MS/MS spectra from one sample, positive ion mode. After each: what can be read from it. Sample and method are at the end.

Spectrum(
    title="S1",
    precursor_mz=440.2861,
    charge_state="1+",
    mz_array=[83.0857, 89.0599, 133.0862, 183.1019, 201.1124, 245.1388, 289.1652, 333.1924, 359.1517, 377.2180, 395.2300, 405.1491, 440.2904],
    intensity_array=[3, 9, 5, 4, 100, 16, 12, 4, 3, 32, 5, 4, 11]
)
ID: C20H42NO9+; most likely C20H38O9 as [M+NH4]+. No structure assigned. Confidence 0.70. RT 5.7 min.
Chance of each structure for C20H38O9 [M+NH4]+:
  0.12 CCOCCOCCOCCOCCOCCOC(=O)CCCCCCC(=O)O (in silico)
  0.05 CCOCCOCCOC(=O)CCCCCCC(=O)OCCOCCOCCO (in silico)
  0.83 other
Fragment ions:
  440.2904 precursor
  377.2180 C18H33O8+ (C2H9NO lost)
  201.1124 C10H17O4+
  89.0599 C4H9O2+

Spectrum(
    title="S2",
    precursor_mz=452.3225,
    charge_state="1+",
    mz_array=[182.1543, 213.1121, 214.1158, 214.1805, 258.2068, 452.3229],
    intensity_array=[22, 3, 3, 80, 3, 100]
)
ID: Ion formula probably C22H46NO8+. The call may need more than this one scan. Confidence 0.70. RT 5.7 min.
Fragment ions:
  452.3229 precursor
  214.1805 C12H24NO2+
  182.1543 C11H20NO+

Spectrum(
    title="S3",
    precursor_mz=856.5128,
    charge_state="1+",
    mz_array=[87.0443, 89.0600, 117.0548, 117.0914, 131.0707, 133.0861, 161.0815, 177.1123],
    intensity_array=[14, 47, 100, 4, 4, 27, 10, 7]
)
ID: [M+NH4]+ of C37H74O20; best candidate, uncertain: COC(=O)COCCOCCOCCOCCOCCOCCOCCOCCOCCOCCOCCOCCOCCOCCOCCOCCOCCO. Likely class: Carboxylic acids and derivatives. Confidence 0.52. RT 5.8 min.
Chance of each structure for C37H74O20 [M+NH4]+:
  0.52 COC(=O)COCCOCCOCCOCCOCCOCCOCCOCCOCCOCCOCCOCCOCCOCCOCCOCCOCCO
  0.07 O=C(O)CCOCCOCCOCCOCCOCCOCCOCCOCCOCCOCCOCCOCCOCCOCCOCCOCCOCCO
  0.41 other
Fragment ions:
  177.1123 C8H17O4+
  161.0815 C7H13O4+
  117.0548 C5H9O3+
  89.0600 C4H9O2+
  87.0443 C4H7O2+

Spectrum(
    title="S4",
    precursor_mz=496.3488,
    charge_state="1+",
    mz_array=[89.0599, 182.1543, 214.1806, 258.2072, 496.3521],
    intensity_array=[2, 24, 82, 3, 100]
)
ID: Ranked ion formulas (unconfirmed): C24H50NO9+ (95% of fragment height). Assuming C24H50NO9+: peaks explained: 214.1806 C12H24NO2+, 182.1543 C11H20NO+. RT 5.8 min.

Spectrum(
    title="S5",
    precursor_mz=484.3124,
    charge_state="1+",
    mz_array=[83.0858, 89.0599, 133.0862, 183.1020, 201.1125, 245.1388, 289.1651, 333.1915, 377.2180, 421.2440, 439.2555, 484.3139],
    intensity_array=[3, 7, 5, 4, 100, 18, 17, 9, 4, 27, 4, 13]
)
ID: Ion formula probably C22H46NO10+. Confidence 0.65. RT 5.9 min.
Fragment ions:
  484.3139 precursor
  421.2440 C20H37O9+ (C2H9NO lost)
  245.1388 C12H21O5+
  201.1125 C10H17O4+
  183.1020 C10H15O3+
  89.0599 C4H9O2+

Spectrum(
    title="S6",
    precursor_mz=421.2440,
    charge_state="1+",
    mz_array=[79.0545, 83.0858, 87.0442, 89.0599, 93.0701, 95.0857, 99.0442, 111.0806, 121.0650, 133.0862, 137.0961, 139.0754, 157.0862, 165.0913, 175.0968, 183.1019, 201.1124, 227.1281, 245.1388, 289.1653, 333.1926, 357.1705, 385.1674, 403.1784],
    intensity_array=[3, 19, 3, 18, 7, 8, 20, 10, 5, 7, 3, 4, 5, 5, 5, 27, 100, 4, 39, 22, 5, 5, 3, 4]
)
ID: C20H37O9+; most likely C20H36O9 as [M+H]+. No structure assigned. Confidence 0.81. RT 5.9 min.
Chance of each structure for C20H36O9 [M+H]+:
  0.13 O=C1CCCCCCC(=O)OCCOCCOCCOCCOCCOCCO1 (in silico)
  0.87 other
Fragment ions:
  289.1653 C14H25O6+ (C6H12O3 lost)
  245.1388 C12H21O5+ (C8H16O4 lost)
  201.1124 C10H17O4+
  183.1019 C10H15O3+
  175.0968 C8H15O4+
  165.0913 C10H13O2+
  157.0862 C8H13O3+
  139.0754 C8H11O2+
  121.0650 C8H9O+
  111.0806 C7H11O+
  99.0442 C5H7O2+
  95.0857 C7H11+
  93.0701 C7H9+
  89.0599 C4H9O2+
  83.0858 C6H11+

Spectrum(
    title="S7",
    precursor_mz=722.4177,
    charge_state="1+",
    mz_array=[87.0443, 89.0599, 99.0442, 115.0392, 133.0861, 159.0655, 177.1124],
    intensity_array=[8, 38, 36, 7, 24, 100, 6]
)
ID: Ranked ion formulas (unconfirmed): C31H64NO17+ (100% of fragment height). Top candidate: [M+NH4]+ of C31H60O17. Assuming C31H64NO17+: fragments: 177.1124 C8H17O4+, 159.0655 C7H11O4+, 115.0392 C5H7O3+, 99.0442 C5H7O2+, 89.0599 C4H9O2+, 87.0443 C4H7O2+. RT 5.9 min.

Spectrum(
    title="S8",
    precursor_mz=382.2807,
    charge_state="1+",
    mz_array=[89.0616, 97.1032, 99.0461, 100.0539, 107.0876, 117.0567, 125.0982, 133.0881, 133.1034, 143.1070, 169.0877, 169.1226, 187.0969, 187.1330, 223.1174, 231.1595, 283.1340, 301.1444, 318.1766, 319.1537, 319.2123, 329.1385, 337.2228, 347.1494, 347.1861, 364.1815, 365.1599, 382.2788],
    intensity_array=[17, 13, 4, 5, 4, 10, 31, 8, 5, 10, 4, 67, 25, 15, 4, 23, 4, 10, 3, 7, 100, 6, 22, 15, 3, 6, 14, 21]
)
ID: C18H40NO7+; most likely C18H36O7 as [M+NH4]+. No structure assigned. Confidence 0.87. RT 5.9 min.
Fragment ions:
  382.2788 precursor
  337.2228 C16H33O7+ (C2H7N lost)
  319.2123 C16H31O6+ (C2H9NO lost)
  187.1330 C10H19O3+ (C8H21NO4 lost)
  187.0969 C9H15O4+ (C9H25NO3 lost)
  169.1226 C10H17O2+
  143.1070 C8H15O2+

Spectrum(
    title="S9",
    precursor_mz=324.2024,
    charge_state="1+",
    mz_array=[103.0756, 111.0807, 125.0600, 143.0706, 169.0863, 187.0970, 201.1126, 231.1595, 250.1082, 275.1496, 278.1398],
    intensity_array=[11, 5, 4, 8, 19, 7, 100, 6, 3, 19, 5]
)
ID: Ion formula probably C14H30NO7+. Another ion of the same compound would help confirm this. Some main peaks are unassigned, so the spectrum may be mixed. RT 5.9 min.

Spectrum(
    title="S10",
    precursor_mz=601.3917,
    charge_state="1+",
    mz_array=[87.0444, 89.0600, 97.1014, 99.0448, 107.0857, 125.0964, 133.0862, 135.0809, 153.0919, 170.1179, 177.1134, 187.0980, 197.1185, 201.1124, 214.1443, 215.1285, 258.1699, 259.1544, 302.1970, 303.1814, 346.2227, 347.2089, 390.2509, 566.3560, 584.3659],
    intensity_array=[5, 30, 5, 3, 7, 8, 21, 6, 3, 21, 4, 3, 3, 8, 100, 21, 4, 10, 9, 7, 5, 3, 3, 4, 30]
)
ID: Ion formula probably C27H57N2O12+. Another ion of the same compound would help confirm this. Confidence 0.81. RT 5.9 min.
Fragment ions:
  584.3659 C27H54NO12+ (NH3 lost)
  566.3560 C27H52NO11+ (H2O + NH3 lost)
  303.1814 C15H27O6+
  302.1970 C15H28NO5+
  259.1544 C13H23O5+
  258.1699 C13H24NO4+
  215.1285 C11H19O4+
  214.1443 C11H20NO3+
  201.1124 C10H17O4+
  170.1179 C9H16NO2+
  135.0809 C9H11O+
  125.0964 C8H13O+
  107.0857 C8H11+
  97.1014 C7H13+
  89.0600 C4H9O2+
  87.0444 C4H7O2+

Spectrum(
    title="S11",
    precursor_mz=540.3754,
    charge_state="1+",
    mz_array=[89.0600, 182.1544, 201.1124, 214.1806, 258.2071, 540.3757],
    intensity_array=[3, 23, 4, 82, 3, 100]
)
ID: Ion formula probably C26H54NO10+. The call may need more than this one scan. Confidence 0.60. RT 5.9 min.
Fragment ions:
  540.3757 precursor
  214.1806 C12H24NO2+
  201.1124 C10H17O4+
  182.1544 C11H20NO+

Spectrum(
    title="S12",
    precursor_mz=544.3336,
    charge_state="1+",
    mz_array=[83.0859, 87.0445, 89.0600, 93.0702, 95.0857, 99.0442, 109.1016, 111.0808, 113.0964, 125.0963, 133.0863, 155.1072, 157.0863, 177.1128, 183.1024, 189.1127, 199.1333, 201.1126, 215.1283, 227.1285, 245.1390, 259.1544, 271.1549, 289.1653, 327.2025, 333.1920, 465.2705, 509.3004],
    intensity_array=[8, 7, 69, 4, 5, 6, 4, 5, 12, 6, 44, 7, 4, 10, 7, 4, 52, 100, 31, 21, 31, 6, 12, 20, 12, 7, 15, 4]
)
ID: [M+NH4]+ of C24H46O12; a weak lead is O=C(CCCCCCC(=O)OCCOCCOCCOCCO)OCCOCCOCCOCCO or something close to it. Confidence 0.51. RT 6.0 min.
Chance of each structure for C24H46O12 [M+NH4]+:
  0.11 O=C(CCCCCCC(=O)OCCOCCOCCOCCO)OCCOCCOCCOCCO
  0.89 other
Fragment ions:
  465.2705 C22H41O10+ (C2H9NO2 lost)
  327.2025 C14H31O8+
  289.1653 C14H25O6+
  271.1549 C14H23O5+
  259.1544 C13H23O5+
  245.1390 C12H21O5+
  227.1285 C12H19O4+
  215.1283 C11H19O4+
  201.1126 C10H17O4+
  199.1333 C11H19O3+
  189.1127 C9H17O4+
  183.1024 C10H15O3+
  177.1128 C8H17O4+
  157.0863 C8H13O3+
  155.1072 C9H15O2+
  125.0963 C8H13O+
  113.0964 C7H13O+
  111.0808 C7H11O+
  99.0442 C5H7O2+
  95.0857 C7H11+
  89.0600 C4H9O2+
  87.0445 C4H7O2+
  83.0859 C6H11+

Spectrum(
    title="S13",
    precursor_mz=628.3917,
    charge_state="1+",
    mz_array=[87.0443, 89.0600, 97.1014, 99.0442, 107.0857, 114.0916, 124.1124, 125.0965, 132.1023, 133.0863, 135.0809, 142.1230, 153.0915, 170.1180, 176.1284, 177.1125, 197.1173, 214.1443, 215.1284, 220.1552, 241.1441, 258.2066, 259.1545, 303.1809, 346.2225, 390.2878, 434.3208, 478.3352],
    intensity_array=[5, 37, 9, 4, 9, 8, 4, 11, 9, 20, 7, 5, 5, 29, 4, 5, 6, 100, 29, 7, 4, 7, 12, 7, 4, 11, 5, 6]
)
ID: Low-mass fragments fit 170.1180 C9H16NO2+, 135.0809 C9H11O+, 132.1023 C6H14NO2+, 125.0965 C8H13O+, 114.0916 C6H12NO+, 107.0857 C8H11+, 97.1014 C7H13+, 89.0600 C4H9O2+. RT 6.0 min.

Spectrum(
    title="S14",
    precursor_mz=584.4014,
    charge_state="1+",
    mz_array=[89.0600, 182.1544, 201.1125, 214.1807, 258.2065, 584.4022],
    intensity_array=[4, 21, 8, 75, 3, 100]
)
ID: Ranked ion formulas (unconfirmed): C28H58NO11+ (97% of fragment height). Assuming C28H58NO11+: assigned ions: 214.1807 C12H24NO2+, 201.1125 C10H17O4+, 182.1544 C11H20NO+, 89.0600 C4H9O2+. RT 6.0 min.

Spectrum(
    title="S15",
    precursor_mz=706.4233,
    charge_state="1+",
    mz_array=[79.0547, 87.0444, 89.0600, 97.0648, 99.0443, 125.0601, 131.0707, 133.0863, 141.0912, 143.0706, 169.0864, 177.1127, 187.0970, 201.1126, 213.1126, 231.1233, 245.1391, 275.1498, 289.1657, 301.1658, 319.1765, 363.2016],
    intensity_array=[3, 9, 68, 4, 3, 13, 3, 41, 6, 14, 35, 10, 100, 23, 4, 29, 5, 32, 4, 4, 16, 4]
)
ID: C31H64NO16+; most likely C31H60O16 as [M+NH4]+. No structure assigned. Confidence 0.88. RT 6.1 min.
Chance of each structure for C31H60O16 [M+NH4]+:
  0.12 O=C(O)CCCCCC(=O)OCCOCCOCCOCCOCCOCCOCCOCCOCCOCCOCCOCCO (in silico)
  0.04 O=C(CCCCCC(=O)OCCOCCOCCOCCOCCOCCO)OCCOCCOCCOCCOCCOCCO (in silico)
  0.84 other
Fragment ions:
  363.2016 C17H31O8+
  319.1765 C15H27O7+
  289.1657 C14H25O6+
  275.1498 C13H23O6+
  245.1391 C12H21O5+
  231.1233 C11H19O5+
  201.1126 C10H17O4+
  187.0970 C9H15O4+
  177.1127 C8H17O4+
  169.0864 C9H13O3+
  143.0706 C7H11O3+
  141.0912 C8H13O2+
  125.0601 C7H9O2+
  97.0648 C6H9O+
  89.0600 C4H9O2+
  87.0444 C4H7O2+

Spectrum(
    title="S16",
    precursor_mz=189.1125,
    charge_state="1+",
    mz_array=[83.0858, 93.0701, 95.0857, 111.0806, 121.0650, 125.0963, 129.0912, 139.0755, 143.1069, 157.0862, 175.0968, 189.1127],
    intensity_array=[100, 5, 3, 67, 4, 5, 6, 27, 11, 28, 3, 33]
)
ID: [M+H]+ of C9H16O4; a weak lead is Suberic acid monomethyl ester, COC(=O)CCCCCCC(=O)O or something close to it. Confidence 0.51. RT 6.1 min.
Chance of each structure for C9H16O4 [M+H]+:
  0.35 Suberic acid monomethyl ester, COC(=O)CCCCCCC(=O)O
  0.10 Azelaic acid, O=C(O)CCCCCCCC(=O)O
  0.55 other
Fragment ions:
  189.1127 precursor
  157.0862 C8H13O3+ (CH4O lost)
  143.1069 C8H15O2+ (CH2O2 lost)
  139.0755 C8H11O2+ (CH6O2 lost)
  129.0912 C7H13O2+ (C2H4O2 lost)
  125.0963 C8H13O+ (CH2O2 + H2O lost)
  111.0806 C7H11O+ (C2H6O3 lost)
  93.0701 C7H9+ (C2H8O4 lost)
  83.0858 C6H11+ (C3H6O4 lost)

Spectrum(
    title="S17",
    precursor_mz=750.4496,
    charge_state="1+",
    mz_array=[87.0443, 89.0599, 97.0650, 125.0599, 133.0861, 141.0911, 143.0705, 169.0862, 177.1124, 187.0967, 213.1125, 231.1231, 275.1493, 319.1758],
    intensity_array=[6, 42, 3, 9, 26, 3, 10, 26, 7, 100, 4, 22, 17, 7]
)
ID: C33H68NO17+; most likely C33H64O17 as [M+NH4]+. No structure assigned. Confidence 0.88. RT 6.1 min.
Chance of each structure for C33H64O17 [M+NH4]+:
  0.11 O=C(O)CCCCCC(=O)OCCOCCOCCOCCOCCOCCOCCOCCOCCOCCOCCOCCOCCO (in silico)
  0.04 CC(OCCOCCOCCOCCOCCOCCOCCOCCOCCOCCOCCOCCOCCOCCO)=C(C)C(=O)O
  0.85 other
Fragment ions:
  319.1758 C15H27O7+
  275.1493 C13H23O6+
  231.1231 C11H19O5+
  187.0967 C9H15O4+
  177.1124 C8H17O4+
  169.0862 C9H13O3+
  143.0705 C7H11O3+
  125.0599 C7H9O2+
  89.0599 C4H9O2+
  87.0443 C4H7O2+

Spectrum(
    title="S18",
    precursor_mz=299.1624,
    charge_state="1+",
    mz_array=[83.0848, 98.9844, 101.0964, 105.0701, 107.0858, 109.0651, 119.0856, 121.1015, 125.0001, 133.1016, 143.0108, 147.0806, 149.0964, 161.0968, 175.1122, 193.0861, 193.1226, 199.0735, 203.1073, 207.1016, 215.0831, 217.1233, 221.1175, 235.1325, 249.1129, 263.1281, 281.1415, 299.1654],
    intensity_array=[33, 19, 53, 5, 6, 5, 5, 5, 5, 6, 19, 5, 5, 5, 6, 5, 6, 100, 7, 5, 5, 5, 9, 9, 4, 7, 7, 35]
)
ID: [M+H]+ of C12H27O6P; probably Bis(2-butoxyethyl) hydrogen phosphate, CCCCOCCOP(=O)(O)OCCOCCCC or a near isomer. Likely class: Organic phosphoric acids and derivatives. Confidence 0.81. RT 6.1 min.
Chance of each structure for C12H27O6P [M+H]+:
  0.28 Bis(2-butoxyethyl) hydrogen phosphate, CCCCOCCOP(=O)(O)OCCOCCCC
  0.72 other
Fragment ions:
  299.1654 precursor
  215.0831 C10H16O3P+ (C2H12O3 lost)
  199.0735 C6H16O5P+ (C6H12O lost)
  193.1226 C12H17O2+ (H11O4P lost)
  161.0968 C11H13O+ (CH15O5P lost)
  149.0964 C10H13O+ (C2H15O5P lost)
  147.0806 C10H11O+ (C2H17O5P lost)
  143.0108 C2H8O5P+ (C10H20O lost)
  125.0001 C2H6O4P+ (C10H22O2 lost)
  121.1015 C9H13+ (C3H15O6P lost)
  119.0856 C9H11+ (C3H17O6P lost)
  109.0651 C7H9O+ (C5H19O5P lost)
  107.0858 C8H11+ (C4H17O6P lost)
  105.0701 C8H9+ (C4H19O6P lost)
  101.0964 C6H13O+ (C6H15O5P lost)
  98.9844 H4O4P+
  83.0848 C6H11+

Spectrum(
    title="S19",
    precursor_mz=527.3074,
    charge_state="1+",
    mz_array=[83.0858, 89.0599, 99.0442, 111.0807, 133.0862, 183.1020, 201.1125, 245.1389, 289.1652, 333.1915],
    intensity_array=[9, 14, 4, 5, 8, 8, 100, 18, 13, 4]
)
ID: Likely O=C(CCCCCCC(=O)OCCOCCOCCOCCO)OCCOCCOCCOCCO (C24H46O12, [M+H]+). Confidence 0.74. RT 6.1 min.
Chance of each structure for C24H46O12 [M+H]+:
  0.74 O=C(CCCCCCC(=O)OCCOCCOCCOCCO)OCCOCCOCCOCCO
  0.26 other
Fragment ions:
  333.1915 C16H29O7+ (piece *C(=O)CCCCCCC(=O)OCCOCCOCCOCCO)
  289.1652 C14H25O6+
  245.1389 C12H21O5+
  201.1125 C10H17O4+
  183.1020 C10H15O3+
  111.0807 C7H11O+
  99.0442 C5H7O2+
  89.0599 C4H9O2+ (piece *CCOCCO)
  83.0858 C6H11+

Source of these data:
Source given for the study: environmental samples
Instrument: Q Exactive
Material: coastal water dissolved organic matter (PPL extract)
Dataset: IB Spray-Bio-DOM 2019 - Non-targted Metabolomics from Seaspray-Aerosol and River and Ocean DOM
